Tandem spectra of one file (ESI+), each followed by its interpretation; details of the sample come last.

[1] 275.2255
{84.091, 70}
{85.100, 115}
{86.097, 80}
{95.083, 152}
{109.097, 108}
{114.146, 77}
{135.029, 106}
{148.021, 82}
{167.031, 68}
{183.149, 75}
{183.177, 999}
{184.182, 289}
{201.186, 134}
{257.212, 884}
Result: Low-mass fragments fit 86.097 C5H12N+, 85.100 C6H13+. No confident formula. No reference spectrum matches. RT = 5.6 min

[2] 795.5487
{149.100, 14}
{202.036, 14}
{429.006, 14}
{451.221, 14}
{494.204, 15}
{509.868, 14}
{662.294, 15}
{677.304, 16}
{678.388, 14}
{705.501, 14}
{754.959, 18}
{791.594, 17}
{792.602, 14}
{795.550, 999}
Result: Ion formula probably C39H80NaO14+. This ion alone may not settle the call. RT = 5.7 min

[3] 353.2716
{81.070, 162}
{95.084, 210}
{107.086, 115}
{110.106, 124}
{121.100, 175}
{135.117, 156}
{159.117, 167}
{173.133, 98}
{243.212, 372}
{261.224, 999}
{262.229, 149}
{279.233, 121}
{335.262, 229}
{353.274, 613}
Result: Mass differences fit H2O to 335.262. Low-mass fragments fit 135.117 C10H15+, 107.086 C8H11+, 81.070 C6H9+. No confident formula. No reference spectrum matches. RT = 5.5 min

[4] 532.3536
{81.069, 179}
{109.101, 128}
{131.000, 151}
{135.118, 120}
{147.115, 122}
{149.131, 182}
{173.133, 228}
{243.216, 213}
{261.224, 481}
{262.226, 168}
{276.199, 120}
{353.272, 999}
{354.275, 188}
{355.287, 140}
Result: Ion formula probably C29H52NNaO4P+. This ion alone may not settle the call. RT = 5.5 min.
Peak assignments: 81.069 C6H9+ | 109.101 C8H13+ | 135.118 C10H15+ | 173.133 C13H17+

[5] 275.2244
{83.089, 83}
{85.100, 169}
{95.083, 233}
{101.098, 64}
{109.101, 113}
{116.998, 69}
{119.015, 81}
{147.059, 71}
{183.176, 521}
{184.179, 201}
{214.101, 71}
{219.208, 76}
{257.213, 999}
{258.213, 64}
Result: Ion formula probably C15H31O4+. This scan alone may not settle the call. RT = 5.7 min

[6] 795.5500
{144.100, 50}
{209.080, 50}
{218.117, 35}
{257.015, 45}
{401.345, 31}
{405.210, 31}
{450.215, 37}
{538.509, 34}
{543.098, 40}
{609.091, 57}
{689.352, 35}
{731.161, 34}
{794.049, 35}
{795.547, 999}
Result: Ion formula probably C39H80NaO14+. This ion alone may not settle the call. RT = 5.7 min

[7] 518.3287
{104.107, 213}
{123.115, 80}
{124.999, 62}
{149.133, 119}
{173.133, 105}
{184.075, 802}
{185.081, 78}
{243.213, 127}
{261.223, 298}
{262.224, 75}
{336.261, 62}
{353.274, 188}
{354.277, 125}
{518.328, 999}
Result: A weak lead: LPC 18:3, C26H48NO7P, [M+H]+. This scan alone may not settle the call. RT = 5.5 min.
Peak assignments: 104.107 C5H14NO+ | 124.999 C2H6O4P+ | 149.133 C11H17+ | 173.133 C13H17+ | 185.081 C9H13O4+ | 261.223 C18H29O+ | 518.328 C26H49NO7P+ (precursor)

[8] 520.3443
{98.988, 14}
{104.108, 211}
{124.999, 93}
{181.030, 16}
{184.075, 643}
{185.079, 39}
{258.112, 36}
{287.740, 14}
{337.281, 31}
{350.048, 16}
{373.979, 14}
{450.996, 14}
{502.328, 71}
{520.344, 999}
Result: A weak lead: LPC 18:2, C26H50NO7P, [M+H]+. This scan alone may not settle the call. RT = 5.8 min.
Peak assignments: 502.328 C26H49NO6P+ (H2O lost) | 520.344 C26H51NO7P+ (precursor)

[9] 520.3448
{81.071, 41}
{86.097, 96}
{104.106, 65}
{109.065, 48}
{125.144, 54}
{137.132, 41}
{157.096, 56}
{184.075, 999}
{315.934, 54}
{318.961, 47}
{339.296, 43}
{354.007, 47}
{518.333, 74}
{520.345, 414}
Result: A weak lead: LPC 18:2, C26H50NO7P, [M+H]+. This scan alone may not settle the call. RT = 5.7 min.
Peak assignments: 81.071 C6H9+ | 86.097 C5H12N+ | 109.065 C7H9O+ | 137.132 C10H17+ | 184.075 C12H10NO+ | 520.345 C26H51NO7P+ (precursor)

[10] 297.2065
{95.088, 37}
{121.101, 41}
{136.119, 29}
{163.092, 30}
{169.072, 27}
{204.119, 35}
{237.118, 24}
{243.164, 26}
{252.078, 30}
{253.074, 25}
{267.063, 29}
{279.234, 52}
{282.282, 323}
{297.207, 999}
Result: Low-mass fragments fit 121.101 C9H13+. No confident formula. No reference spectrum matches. RT = 5.6 min

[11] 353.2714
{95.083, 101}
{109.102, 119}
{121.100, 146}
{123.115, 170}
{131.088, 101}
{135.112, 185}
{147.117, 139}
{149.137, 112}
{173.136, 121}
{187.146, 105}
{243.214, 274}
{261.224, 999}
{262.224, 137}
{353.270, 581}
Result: Ion formula probably C21H37O4+. RT = 5.6 min

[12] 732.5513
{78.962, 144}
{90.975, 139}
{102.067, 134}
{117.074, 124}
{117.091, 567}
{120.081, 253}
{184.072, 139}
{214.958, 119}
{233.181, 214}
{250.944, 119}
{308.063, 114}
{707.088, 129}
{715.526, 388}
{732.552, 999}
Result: Ion formula probably C36H78NO13+. This scan alone may not settle the call. RT = 5.4 min

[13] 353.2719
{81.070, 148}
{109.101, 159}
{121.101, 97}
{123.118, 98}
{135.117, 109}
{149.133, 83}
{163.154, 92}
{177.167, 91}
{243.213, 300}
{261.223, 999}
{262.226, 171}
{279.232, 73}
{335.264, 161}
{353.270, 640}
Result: The ion is C21H37O4+. This scan alone may not settle the call. RT = 5.6 min.
Peak assignments: 81.070 C6H9+ | 109.101 C8H13+ | 121.101 C9H13+ | 135.117 C10H15+ | 149.133 C11H17+ | 261.223 C18H29O+ (C3H8O3 lost) | 279.232 C18H31O2+ (C3H6O2 lost) | 353.270 C21H37O4+ (precursor)

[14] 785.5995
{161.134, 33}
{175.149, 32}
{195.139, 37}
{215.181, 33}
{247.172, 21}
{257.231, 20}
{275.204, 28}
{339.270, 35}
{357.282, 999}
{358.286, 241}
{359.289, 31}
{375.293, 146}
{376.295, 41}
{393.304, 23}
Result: The ion is C48H81O8+. RT = 5.2 min

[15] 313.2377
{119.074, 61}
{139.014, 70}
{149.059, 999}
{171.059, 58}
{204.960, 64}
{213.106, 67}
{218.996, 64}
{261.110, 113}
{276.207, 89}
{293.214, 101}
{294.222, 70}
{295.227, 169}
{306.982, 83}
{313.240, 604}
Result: Ion formula probably C18H33O4+. RT = 5.5 min.
Peak assignments: 149.059 C9H9O2+ | 295.227 C18H31O3+ (H2O lost) | 313.240 C18H33O4+ (precursor)

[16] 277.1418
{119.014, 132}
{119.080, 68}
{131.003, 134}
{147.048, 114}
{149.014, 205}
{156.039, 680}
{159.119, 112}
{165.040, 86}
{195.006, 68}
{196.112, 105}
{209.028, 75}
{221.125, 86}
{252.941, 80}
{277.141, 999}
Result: Low-mass fragments fit 119.080 C4H11N2O2+. No confident formula. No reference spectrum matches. RT = 5.5 min

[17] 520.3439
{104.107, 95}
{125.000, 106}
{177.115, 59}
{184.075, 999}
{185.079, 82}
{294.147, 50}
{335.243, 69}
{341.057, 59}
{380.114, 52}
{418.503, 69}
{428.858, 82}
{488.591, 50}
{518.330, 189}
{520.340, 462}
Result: Ion C26H51NO7P+, likely [M+H]+ of C26H50NO7P; structure open. Likely class: Glycerophospholipids. This scan alone may not settle the call. RT = 5.7 min.
Peak assignments: 104.107 C5H14NO+ | 125.000 C2H6O4P+ | 294.147 C12H25NO5P+ | 520.340 C26H51NO7P+ (precursor)

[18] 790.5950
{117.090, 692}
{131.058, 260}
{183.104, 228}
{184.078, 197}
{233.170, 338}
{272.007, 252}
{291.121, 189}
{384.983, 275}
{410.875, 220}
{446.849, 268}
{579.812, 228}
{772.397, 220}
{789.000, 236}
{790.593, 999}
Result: Ion formula probably C39H84NO14+. This ion alone may not settle the call. Some main peaks are unassigned, so the spectrum may be mixed. RT = 5.7 min

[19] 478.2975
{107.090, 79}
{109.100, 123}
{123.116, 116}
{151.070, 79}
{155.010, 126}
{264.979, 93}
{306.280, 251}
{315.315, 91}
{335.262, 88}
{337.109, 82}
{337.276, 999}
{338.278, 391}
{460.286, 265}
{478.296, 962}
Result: A weak lead: LPE 18:2, C23H44NO7P, [M+H]+. This scan alone may not settle the call. RT = 5.7 min.
Peak assignments: 109.100 C8H13+ | 123.116 C9H15+ | 155.010 C3H8O5P+ | 306.280 C20H36NO+ | 337.276 C21H37O3+ | 460.286 C23H43NO6P+ (H2O lost) | 478.296 C23H45NO7P+ (precursor)

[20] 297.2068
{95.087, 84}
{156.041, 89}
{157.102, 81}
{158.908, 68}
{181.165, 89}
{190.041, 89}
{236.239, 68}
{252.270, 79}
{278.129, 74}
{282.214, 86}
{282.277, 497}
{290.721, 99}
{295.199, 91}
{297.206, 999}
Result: Ion formula probably C17H29O4+. Possibly formed in the source. RT = 5.6 min

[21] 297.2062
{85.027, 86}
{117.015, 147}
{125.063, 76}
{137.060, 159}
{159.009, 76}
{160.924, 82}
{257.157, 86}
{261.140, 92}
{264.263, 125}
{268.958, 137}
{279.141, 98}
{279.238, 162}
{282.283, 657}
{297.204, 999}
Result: Ion formula probably C15H30NaO4+. This ion alone may not settle the call. RT = 5.6 min

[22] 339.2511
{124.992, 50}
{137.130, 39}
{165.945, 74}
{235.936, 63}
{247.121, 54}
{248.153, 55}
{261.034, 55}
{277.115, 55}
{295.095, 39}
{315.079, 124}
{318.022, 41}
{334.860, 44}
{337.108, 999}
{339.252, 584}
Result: Ion formula probably C18H36NaO4+. This scan alone may not settle the call. Some main peaks are unassigned, so the spectrum may be mixed. RT = 5.3 min

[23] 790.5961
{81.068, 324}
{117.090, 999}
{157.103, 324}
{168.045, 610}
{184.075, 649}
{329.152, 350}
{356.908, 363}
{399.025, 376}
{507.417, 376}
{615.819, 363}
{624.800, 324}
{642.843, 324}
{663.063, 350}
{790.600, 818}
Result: No confident formula. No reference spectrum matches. RT = 5.7 min

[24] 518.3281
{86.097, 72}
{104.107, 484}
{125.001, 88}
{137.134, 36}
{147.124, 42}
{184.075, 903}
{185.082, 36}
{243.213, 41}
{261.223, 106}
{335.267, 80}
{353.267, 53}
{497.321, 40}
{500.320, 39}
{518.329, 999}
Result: Low-mass fragments fit 104.107 C5H14NO+, 86.097 C5H12N+. Possible markers: 104.107 (choline). No confident formula. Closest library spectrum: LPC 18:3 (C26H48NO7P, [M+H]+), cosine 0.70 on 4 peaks; too weak to name it. RT = 5.5 min

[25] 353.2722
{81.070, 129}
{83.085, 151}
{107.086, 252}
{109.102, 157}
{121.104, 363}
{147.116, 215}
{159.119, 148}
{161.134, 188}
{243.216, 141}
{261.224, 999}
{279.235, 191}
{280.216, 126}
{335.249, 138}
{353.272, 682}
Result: Low-mass fragments fit 109.102 C8H13+, 107.086 C8H11+, 83.085 C6H11+, 81.070 C6H9+. No confident formula. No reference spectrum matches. RT = 5.5 min

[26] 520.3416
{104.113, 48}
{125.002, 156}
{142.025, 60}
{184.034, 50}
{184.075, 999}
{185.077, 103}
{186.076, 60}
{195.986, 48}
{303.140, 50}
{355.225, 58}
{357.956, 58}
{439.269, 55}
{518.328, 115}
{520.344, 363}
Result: A weak lead: LPC 18:2, C26H50NO7P, [M+H]+. RT = 5.7 min.
Peak assignments: 142.025 C2H9NO4P+ | 184.075 C12H10NO+ | 186.076 C8H12NO4+ | 520.344 C26H51NO7P+ (precursor)

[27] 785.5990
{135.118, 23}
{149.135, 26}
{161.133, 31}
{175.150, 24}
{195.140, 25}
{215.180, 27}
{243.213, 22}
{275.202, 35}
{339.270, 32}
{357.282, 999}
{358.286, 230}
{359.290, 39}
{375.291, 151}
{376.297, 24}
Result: The ion is C48H81O8+. RT = 5.2 min

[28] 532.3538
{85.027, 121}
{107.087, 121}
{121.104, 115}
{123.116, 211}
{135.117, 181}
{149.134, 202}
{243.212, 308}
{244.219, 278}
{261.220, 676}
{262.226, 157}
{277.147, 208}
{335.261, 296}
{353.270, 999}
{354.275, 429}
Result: Ion formula probably C29H52NNaO4P+. This ion alone may not settle the call. RT = 5.5 min

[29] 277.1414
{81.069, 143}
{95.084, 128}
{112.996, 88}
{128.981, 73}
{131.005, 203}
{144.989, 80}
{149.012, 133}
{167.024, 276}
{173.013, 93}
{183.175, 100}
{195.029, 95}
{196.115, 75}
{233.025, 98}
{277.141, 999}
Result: Ion formula probably C16H21O4+. The call may need more than this one scan. RT = 5.6 min

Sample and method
Sample origin: Homo sapiens
Acquired on: impact
Material: feces
Clinical group: healthy
Time: day 12
Method: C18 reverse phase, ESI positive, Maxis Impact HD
Extract: ethanol-water (9:1)
Dataset: Malawi Legume Study
Tags: Stool, metabolomics
